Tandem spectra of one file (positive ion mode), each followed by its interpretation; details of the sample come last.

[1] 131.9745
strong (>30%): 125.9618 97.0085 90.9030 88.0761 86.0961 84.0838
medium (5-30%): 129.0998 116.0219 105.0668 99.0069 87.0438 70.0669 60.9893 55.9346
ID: No annotation. RT = 434 s

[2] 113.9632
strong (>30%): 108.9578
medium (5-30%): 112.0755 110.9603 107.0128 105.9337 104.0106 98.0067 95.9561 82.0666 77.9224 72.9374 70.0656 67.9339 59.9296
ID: Likely inorganic or metal-containing ion. A better scan would help confirm this. RT = 436 s

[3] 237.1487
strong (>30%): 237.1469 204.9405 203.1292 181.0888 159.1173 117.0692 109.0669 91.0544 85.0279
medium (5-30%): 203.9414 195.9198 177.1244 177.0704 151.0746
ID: Composition C14H21O3+; not identified further. Some main peaks are unassigned, so the spectrum may be mixed. RT = 437 s

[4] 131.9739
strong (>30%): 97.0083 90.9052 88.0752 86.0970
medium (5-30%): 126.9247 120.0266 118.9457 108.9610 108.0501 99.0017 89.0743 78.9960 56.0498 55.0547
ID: Unknown. RT = 439 s

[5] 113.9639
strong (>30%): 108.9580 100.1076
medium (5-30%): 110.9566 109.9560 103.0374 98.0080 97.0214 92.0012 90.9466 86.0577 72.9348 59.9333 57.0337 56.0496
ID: Likely inorganic or metal-containing ion. A better scan would help confirm this. RT = 439 s

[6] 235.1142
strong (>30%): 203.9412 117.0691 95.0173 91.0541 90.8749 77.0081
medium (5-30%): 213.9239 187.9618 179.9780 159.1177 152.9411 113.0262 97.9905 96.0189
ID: Fragments with one fitting formula: 159.1177 C12H15+, 117.0691 C9H9+, 91.0541 C7H7+. Commonly read as 91.0541 (benzyl or tropylium), though other structures fit. RT = 440 s

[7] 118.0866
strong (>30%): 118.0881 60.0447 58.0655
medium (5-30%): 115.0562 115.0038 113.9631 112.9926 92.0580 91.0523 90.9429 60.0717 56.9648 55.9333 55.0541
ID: Losses from the precursor: C2H4O2 to 58.0655. Fragments with one fitting formula: 60.0447 C2H6NO+, 58.0655 C3H8N+, 55.0541 C4H7+. RT = 441 s

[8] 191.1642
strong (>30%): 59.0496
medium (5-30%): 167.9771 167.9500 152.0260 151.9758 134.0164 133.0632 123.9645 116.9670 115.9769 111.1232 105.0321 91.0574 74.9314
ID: Best ion formula, uncertain: C10H23O3+. A better scan would help confirm this. Some main peaks are unassigned, so the spectrum may be mixed. RT = 442 s

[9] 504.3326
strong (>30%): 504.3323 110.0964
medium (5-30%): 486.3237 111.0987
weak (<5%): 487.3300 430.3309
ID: Losses from the precursor: H2O to 486.3237. Fragments with one fitting formula: 110.0964 C7H12N+. RT = 443 s

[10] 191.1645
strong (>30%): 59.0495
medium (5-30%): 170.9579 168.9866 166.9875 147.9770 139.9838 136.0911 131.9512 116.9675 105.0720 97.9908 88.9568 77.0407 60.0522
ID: Best ion formula, uncertain: C10H23O3+. A better scan would help confirm this. Some main peaks are unassigned, so the spectrum may be mixed. RT = 443 s

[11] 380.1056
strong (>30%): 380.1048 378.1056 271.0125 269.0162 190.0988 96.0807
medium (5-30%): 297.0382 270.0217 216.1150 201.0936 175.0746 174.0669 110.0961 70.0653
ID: Fragments with one fitting formula: 110.0961 C7H12N+, 96.0807 C6H10N+, 70.0653 C4H8N+. RT = 445 s

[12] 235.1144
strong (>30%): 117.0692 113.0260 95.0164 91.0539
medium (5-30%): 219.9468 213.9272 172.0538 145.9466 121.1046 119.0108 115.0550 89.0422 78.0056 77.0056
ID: Best ion formula, uncertain: C14H19OS+. Some main peaks are unassigned, so the spectrum may be mixed. RT = 446 s

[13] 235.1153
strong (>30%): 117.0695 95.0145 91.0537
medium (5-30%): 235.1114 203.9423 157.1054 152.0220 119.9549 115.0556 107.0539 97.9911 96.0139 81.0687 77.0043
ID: Fragments with one fitting formula: 117.0695 C9H9+, 91.0537 C7H7+. Commonly read as 91.0537 (benzyl or tropylium), though other structures fit. RT = 447 s

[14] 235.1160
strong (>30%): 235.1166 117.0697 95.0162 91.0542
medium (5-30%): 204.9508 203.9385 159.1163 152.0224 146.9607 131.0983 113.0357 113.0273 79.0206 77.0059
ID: Fragments with one fitting formula: 159.1163 C12H15+, 117.0697 C9H9+, 91.0542 C7H7+. Commonly read as 91.0542 (benzyl or tropylium), though other structures fit. RT = 448 s

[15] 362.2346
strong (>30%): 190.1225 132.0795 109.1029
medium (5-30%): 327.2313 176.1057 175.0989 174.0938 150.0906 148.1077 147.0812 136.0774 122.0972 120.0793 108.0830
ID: Fragments with one fitting formula: 148.1077 C5H14N3O2+, 122.0972 C8H12N+. RT = 448 s

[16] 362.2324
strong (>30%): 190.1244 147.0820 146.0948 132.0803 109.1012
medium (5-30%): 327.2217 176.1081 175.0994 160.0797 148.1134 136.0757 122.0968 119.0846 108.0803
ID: Best ion formula, uncertain: C21H32NO4+. RT = 449 s

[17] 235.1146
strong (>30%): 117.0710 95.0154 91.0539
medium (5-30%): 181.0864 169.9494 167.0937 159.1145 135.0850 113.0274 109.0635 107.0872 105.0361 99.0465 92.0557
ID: Fragments with one fitting formula: 91.0539 C7H7+. Commonly read as 91.0539 (benzyl or tropylium), though other structures fit. RT = 450 s

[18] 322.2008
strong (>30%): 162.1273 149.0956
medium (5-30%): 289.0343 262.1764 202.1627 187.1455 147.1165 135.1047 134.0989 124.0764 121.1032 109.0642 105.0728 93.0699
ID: Composition C18H28NO4+; not identified further. RT = 451 s

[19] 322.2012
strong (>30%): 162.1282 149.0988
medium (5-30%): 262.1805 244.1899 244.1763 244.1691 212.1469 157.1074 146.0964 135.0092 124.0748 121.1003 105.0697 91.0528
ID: Best ion formula, uncertain: C18H28NO4+. RT = 452 s

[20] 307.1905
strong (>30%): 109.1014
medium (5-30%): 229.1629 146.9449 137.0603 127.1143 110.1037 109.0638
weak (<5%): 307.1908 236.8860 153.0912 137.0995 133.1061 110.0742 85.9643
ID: Best ion formula, uncertain: C18H27O4+. A better scan would help confirm this. RT = 454 s.
Annotated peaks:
m/z 109.0638 C7H9O+ (C11H18O3 lost)
m/z 109.1014 C8H13+ (C10H14O4 lost)
m/z 137.0603 C8H9O2+ (C10H18O2 lost)
m/z 307.1908 C18H27O4+ (precursor)

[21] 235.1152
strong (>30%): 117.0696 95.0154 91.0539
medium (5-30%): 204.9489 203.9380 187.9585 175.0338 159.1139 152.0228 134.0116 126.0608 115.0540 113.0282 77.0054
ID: Fragments with one fitting formula: 117.0696 C9H9+, 115.0540 C9H7+, 91.0539 C7H7+. Commonly read as 91.0539 (benzyl or tropylium), though other structures fit. RT = 458 s

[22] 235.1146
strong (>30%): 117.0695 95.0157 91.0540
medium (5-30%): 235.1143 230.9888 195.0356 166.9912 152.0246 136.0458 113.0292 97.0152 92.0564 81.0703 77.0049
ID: Fragments with one fitting formula: 117.0695 C9H9+, 91.0540 C7H7+, 81.0703 C6H9+. Commonly read as 91.0540 (benzyl or tropylium), though other structures fit. RT = 459 s

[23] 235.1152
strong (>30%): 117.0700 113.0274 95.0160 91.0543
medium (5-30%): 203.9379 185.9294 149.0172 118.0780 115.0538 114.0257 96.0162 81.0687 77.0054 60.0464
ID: Fragments with one fitting formula: 117.0700 C9H9+, 115.0538 C9H7+, 91.0543 C7H7+. Commonly read as 91.0543 (benzyl or tropylium), though other structures fit. RT = 460 s

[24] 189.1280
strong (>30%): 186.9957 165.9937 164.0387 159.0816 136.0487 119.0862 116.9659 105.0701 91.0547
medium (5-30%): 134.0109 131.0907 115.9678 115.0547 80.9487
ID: Composition C13H17O+; not identified further. A better scan would help confirm this. Some main peaks are unassigned, so the spectrum may be mixed. RT = 461 s

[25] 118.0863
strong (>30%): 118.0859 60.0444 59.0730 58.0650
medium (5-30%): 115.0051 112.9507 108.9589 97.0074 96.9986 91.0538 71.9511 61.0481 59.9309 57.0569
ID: Composition C5H12NO2+; not identified further. RT = 465 s

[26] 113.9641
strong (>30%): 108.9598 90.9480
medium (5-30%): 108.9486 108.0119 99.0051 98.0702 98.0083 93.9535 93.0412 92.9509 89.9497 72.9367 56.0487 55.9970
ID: Likely inorganic or metal-containing ion. A better scan would help confirm this. RT = 465 s

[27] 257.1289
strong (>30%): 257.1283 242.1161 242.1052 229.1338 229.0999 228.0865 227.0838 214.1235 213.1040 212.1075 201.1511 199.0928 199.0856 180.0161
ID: Composition C15H17N2O2+; not identified further. A better scan would help confirm this. RT = 470 s

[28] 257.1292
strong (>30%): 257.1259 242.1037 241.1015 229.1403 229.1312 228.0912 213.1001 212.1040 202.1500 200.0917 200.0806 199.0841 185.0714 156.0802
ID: Fragments with one fitting formula: 156.0802 C11H10N+. RT = 472 s

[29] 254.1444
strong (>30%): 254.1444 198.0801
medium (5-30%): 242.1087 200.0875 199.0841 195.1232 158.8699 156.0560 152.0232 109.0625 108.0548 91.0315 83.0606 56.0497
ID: Tentatively Irgarol, CSc1nc(NC2CC2)nc(NC(C)(C)C)n1 (C11H19N5S, [M+H]+). Class: Triazines. A better scan would help confirm this. RT = 473 s.
Structure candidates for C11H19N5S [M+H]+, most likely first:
Irgarol, CSc1nc(NC2CC2)nc(NC(C)(C)C)n1 57%
none of these 43%
Annotated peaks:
m/z 56.0497 C3H6N+ (C8H14N4S lost)
m/z 83.0606 C4H7N2+ (C7H13N3S lost)
m/z 91.0315 C2H7N2S+ (C9H13N3 lost)
m/z 108.0548 C5H6N3+ (C6H14N2S lost)
m/z 198.0801 C7H12N5S+ (C4H8 lost)
m/z 254.1444 C11H20N5S+ (precursor)

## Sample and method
Organism: Dictyotales
Instrument: UHPLC-ESI-MS qTof
Preparation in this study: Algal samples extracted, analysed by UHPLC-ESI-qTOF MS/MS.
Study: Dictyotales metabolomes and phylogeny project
